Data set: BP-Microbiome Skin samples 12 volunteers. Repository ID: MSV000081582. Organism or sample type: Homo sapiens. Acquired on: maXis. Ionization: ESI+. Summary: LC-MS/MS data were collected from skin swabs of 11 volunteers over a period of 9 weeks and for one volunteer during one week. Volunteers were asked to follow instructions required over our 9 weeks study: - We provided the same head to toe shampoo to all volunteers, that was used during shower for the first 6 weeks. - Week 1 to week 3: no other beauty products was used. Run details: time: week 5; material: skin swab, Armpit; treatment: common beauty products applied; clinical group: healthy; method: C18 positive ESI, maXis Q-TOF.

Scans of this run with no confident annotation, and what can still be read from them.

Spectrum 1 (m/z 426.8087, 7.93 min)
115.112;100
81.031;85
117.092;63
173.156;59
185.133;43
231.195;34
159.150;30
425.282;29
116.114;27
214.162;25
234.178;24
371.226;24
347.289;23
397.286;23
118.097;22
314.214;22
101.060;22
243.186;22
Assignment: Small ions: 159.150 C8H19N2O+, 117.092 C6H13O2+.

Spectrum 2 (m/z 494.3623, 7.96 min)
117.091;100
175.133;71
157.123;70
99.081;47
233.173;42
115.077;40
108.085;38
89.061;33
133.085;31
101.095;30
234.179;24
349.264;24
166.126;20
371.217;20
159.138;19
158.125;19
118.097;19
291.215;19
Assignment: Small ions: 157.123 C9H17O2+, 118.097 C4H12N3O+. Ranked ion formulas (unconfirmed): C25H53NO6P+, score 0.24.

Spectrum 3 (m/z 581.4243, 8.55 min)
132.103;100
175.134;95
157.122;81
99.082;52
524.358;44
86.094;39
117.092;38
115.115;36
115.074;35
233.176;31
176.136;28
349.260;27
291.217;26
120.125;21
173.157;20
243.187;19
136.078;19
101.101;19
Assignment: Small ions: 117.092 C6H13O2+.
